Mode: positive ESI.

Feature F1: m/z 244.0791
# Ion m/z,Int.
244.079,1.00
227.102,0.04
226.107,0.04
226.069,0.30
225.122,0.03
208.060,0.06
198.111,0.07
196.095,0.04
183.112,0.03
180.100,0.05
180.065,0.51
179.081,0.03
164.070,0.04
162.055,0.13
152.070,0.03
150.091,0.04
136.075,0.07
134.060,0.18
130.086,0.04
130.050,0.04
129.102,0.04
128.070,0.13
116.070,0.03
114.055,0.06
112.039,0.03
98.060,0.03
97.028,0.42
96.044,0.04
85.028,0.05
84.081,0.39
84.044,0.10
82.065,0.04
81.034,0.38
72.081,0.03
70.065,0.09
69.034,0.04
C8H15NNaO6+; most likely C8H15NO6 as [M+Na]+. No structure assigned. Eluted at 0.3 min.
Peaks:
- 69.034 C4H5O+
- 70.065 C4H8N+
- 72.081 C4H10N+
- 81.034 C5H5O+
- 82.065 C5H8N+
- 84.044 C4H6NO+
- 84.081 C5H10N+
- 85.028 C4H5O2+
- 96.044 C5H6NO+
- 97.028 C5H5O2+
- 98.060 C5H8NO+
- 112.039 C5H6NO2+
- 114.055 C5H8NO2+
- 116.070 C5H10NO2+
- 128.070 C6H10NO2+
- 130.050 C5H8NO3+
- 130.086 C6H12NO2+
- 134.060 C8H8NO+
- 152.070 C8H10NO2+ (H5NaO4 lost)
- 244.079 C8H15NNaO6+ (precursor)
Candidates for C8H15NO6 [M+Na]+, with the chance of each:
- N-acetylglucosamine, CC(=O)NC1C(O)OC(CO)C(O)C1O (28%)
- N-Acetyl-D-Mannosamine, CC(=O)NC(C=O)C(O)C(O)C(O)CO (7%)
- not listed (65%)

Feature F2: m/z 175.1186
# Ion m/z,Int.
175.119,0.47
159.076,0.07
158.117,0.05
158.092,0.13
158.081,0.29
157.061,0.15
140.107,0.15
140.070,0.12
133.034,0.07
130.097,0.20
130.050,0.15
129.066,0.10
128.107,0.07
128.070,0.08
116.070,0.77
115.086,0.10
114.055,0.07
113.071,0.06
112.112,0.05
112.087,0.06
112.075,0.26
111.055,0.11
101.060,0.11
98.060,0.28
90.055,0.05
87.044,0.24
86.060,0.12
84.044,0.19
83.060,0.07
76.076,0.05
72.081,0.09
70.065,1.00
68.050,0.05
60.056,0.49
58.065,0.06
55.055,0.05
[M+H]+ of C6H14N4O2, probably Arginine, NC(N)=NCCCC(N)C(=O)O. Eluted at 0.3 min.
Peaks:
- 55.055 C4H7+
- 58.065 C3H8N+
- 68.050 C4H6N+
- 70.065 C4H8N+
- 72.081 C4H10N+
- 76.076 C3H10NO+ (C3H5N3O lost)
- 83.060 C4H7N2+ (C2H8N2O2 lost)
- 84.044 C4H6NO+ (C2H9N3O lost)
- 86.060 C4H8NO+ (C2H7N3O lost)
- 87.044 C4H7O2+ (C2H8N4 lost)
- 90.055 C3H8NO2+ (C3H7N3 lost)
- 98.060 C5H8NO+ (CH7N3O lost)
- 111.055 C5H7N2O+ (CH8N2O lost)
- 112.087 C5H10N3+ (CH5NO2 lost)
- 113.071 C5H9N2O+ (CH6N2O lost)
- 114.055 C5H8NO2+ (CH7N3 lost)
- 115.086 C5H11N2O+ (CH4N2O lost)
- 116.070 C5H10NO2+ from *CCCC(N)C(=O)O
- 129.066 C5H9N2O2+ (CH6N2 lost)
- 130.097 C5H12N3O+ (CH3NO lost)
- 158.092 C6H12N3O2+ (NH3 lost)
- 175.119 C6H15N4O2+ (precursor)
Candidates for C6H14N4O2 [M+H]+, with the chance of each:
- Arginine, NC(N)=NCCCC(N)C(=O)O (80%)
- not listed (20%)

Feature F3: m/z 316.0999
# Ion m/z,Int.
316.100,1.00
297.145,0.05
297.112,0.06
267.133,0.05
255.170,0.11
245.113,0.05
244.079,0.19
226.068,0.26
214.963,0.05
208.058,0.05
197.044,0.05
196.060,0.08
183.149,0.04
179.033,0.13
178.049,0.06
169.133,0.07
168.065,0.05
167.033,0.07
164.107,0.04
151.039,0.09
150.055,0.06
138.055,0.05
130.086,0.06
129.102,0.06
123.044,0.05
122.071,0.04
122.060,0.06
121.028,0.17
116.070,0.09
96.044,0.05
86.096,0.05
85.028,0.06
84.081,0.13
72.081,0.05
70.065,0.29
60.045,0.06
Tentatively N-Acetylmuramic Acid, CC(=O)NC1C(O)OC(CO)C(O)C1OC(C)C(=O)O (C11H19NO8, [M+Na]+). Likely class: Organooxygen compounds. Eluted at 0.4 min.
Peaks:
- 60.045 C2H6NO+
- 70.065 C4H8N+
- 72.081 C4H10N+
- 84.081 C5H10N+
- 85.028 C4H5O2+
- 86.096 C5H12N+
- 96.044 C5H6NO+
- 116.070 C5H10NO2+
- 121.028 C7H5O2+
- 122.060 C7H8NO+
- 123.044 C7H7O2+
- 130.086 C6H12NO2+
- 138.055 C7H8NO2+
- 150.055 C8H8NO2+
- 151.039 C8H7O3+
- 164.107 C10H14NO+
- 167.033 C8H7O4+
- 168.065 C8H10NO3+
- 178.049 C9H8NO3+
- 179.033 C9H7O4+
- 196.060 C9H10NO4+
- 197.044 C9H9O5+
- 208.058 C8H11NNaO4+
- 226.068 C8H13NNaO5+ (C3H6O3 lost)
- 244.079 C8H15NNaO6+ (C3H4O2 lost)
- 316.100 C11H19NNaO8+ (precursor)
Candidates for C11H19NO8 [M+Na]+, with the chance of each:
- N-Acetylmuramic Acid, CC(=O)NC1C(O)OC(CO)C(O)C1OC(C)C(=O)O (76%)
- not listed (24%)

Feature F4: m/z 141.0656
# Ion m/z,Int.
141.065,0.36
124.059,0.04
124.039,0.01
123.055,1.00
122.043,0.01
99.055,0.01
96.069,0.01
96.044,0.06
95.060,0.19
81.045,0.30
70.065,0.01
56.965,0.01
Tentatively imidazole propionate, O=C(O)CCc1c[nH]cn1 (C6H8N2O2, [M+H]+). Eluted at 0.3 min.
Peaks:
- 81.045 C4H5N2+ (C2H4O2 lost)
- 95.060 C5H7N2+ (CH2O2 lost)
- 96.044 C5H6NO+ (CH3NO lost)
- 123.055 C6H7N2O+ (H2O lost)
- 141.065 C6H9N2O2+ (precursor)
Candidates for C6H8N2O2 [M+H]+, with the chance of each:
- imidazole propionate, O=C(O)CCc1c[nH]cn1 (53%)
- 2-(1,2-dihydropyrazin-2-yl)acetic acid, O=C(O)CC1C=NC=CN1 (5%)
- not listed (42%)

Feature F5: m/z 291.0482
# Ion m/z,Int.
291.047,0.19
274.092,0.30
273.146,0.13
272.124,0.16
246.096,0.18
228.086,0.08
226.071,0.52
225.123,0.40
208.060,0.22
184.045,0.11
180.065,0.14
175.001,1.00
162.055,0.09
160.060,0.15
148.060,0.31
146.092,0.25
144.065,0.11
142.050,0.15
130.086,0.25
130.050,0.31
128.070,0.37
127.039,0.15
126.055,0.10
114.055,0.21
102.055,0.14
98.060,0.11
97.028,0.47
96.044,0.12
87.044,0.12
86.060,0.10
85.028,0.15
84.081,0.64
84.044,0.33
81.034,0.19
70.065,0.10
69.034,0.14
Low-mass fragments fit 144.065 C6H10NO3+, 142.050 C6H8NO3+, 130.086 C6H12NO2+, 130.050 C5H8NO3+, 128.070 C6H10NO2+, 127.039 C6H7O3+, 126.055 C6H8NO2+, 114.055 C5H8NO2+, 102.055 C4H8NO2+, 98.060 C5H8NO+, 97.028 C5H5O2+, 96.044 C5H6NO+, 87.044 C4H7O2+, 86.060 C4H8NO+, 85.028 C4H5O2+, 84.081 C5H10N+, 84.044 C4H6NO+, 81.034 C5H5O+, 70.065 C4H8N+, 69.034 C4H5O+. Commonly read as 84.081 (lysine or pipecolate immonium), 84.044 (glutamate or glutamine fragment), though other structures fit. Formula: undetermined. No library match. Eluted at 0.3 min.

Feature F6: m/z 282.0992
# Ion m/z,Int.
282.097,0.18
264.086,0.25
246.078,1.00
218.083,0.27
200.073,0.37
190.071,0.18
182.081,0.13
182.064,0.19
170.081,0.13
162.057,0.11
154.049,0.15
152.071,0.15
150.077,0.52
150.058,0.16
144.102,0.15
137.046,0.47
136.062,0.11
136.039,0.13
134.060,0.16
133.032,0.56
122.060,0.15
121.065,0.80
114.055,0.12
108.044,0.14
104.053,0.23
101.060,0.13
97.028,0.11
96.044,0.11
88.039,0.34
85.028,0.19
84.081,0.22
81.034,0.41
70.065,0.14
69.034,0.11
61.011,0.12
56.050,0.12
C10H20NO6S+; most likely C10H19NO6S as [M+H]+. No structure assigned. This scan alone may not settle the call. Eluted at 0.4 min.
Peaks:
- 56.050 C3H6N+
- 61.011 C2H5S+
- 69.034 C4H5O+
- 70.065 C4H8N+
- 81.034 C5H5O+
- 84.081 C5H10N+
- 85.028 C4H5O2+
- 88.039 C3H6NO2+
- 96.044 C5H6NO+
- 97.028 C5H5O2+
- 101.060 C5H9O2+
- 104.053 C4H10NS+
- 108.044 C6H6NO+
- 114.055 C5H8NO2+
- 121.065 C8H9O+
- 122.060 C7H8NO+
- 133.032 C5H9O2S+
- 134.060 C8H8NO+
- 136.039 C7H6NO2+
- 144.102 C7H14NO2+
- 150.058 C5H12NO2S+
- 152.071 C8H10NO2+
- 154.049 C7H8NO3+
- 170.081 C8H12NO3+
- 182.064 C9H12NOS+
- 182.081 C9H12NO3+
- 190.071 C7H12NO5+ (C3H8OS lost)
- 200.073 C9H14NO2S+ (CH6O4 lost)
- 282.097 C10H20NO6S+ (precursor)

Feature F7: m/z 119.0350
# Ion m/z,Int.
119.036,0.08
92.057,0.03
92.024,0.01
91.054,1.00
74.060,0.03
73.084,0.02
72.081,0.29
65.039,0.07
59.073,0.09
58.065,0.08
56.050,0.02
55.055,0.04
The ion is C5H3N4+. Another ion of the same compound would help confirm this. Some main peaks are unassigned, so the spectrum may be mixed. Eluted at 0.3 min.

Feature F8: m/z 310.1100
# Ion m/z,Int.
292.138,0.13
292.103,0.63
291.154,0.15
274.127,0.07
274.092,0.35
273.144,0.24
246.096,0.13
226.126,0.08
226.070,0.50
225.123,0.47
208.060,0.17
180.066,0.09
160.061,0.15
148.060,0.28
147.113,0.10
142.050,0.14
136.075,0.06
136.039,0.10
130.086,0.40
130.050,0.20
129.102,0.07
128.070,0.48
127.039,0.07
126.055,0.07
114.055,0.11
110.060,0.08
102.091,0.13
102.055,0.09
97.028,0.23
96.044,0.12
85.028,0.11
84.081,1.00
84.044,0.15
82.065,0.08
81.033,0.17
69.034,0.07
Low-mass fragments fit 142.050 C6H8NO3+, 136.075 C8H10NO+, 130.086 C6H12NO2+, 130.050 C5H8NO3+, 129.102 C6H13N2O+, 128.070 C6H10NO2+, 127.039 C6H7O3+, 126.055 C6H8NO2+, 114.055 C5H8NO2+, 110.060 C6H8NO+, 102.091 C5H12NO+, 102.055 C4H8NO2+, 97.028 C5H5O2+, 96.044 C5H6NO+, 85.028 C4H5O2+, 84.081 C5H10N+, 84.044 C4H6NO+, 82.065 C5H8N+, 81.033 C5H5O+, 69.034 C4H5O+. Commonly read as 84.081 (lysine or pipecolate immonium), 84.044 (glutamate or glutamine fragment), though other structures fit. Formula: undetermined. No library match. Eluted at 0.3 min.

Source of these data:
Organism or sample type: Mus musculus
Instrument: Q Exactive
Time: surgery
Latitude and longitude as deposited: 42.06 N, 87.67 W
Sleep: sleep deprivation
Treatment: BBS (control)
Strain: C57BL/6N
Material: stool
Method: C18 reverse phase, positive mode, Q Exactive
Extract: methanol-water (1:1)
Dataset: ONR Primary - Stool
